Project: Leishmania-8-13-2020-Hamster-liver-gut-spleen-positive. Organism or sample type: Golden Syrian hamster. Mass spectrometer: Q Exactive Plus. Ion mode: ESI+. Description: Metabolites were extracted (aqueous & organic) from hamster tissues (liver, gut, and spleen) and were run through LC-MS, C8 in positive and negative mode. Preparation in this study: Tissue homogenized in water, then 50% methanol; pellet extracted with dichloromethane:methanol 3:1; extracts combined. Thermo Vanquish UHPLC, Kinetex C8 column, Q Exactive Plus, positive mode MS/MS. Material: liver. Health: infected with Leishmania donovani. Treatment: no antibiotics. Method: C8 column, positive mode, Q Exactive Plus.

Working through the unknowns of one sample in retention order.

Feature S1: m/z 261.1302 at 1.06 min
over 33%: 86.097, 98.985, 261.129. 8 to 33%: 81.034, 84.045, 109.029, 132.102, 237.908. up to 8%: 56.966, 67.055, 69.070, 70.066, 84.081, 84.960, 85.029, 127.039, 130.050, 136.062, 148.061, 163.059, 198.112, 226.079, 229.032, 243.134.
By mass alone: 81.034 C5H5O+, 69.070 C5H9+, 67.055 C5H7+.

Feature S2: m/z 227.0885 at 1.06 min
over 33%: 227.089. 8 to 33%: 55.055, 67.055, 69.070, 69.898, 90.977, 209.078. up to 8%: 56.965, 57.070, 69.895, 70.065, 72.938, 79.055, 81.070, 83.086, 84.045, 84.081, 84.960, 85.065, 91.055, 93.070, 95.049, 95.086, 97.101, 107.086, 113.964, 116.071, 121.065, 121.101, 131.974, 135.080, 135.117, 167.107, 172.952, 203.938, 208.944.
By mass alone: 97.101 C7H13+, 95.086 C7H11+, 91.055 C7H7+, 85.065 C5H9O+, 83.086 C6H11+, 81.070 C6H9+, 69.070 C5H9+, 67.055 C5H7+, 57.070 C4H9+, 55.055 C4H7+. Possible markers: 91.055 (benzyl or tropylium).

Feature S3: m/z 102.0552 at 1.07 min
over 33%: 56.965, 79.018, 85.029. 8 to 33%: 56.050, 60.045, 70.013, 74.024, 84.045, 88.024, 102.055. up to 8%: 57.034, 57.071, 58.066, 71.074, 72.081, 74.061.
Ion formula probably C4H8NO2+. Much of the strong signal is not assigned to this ion.
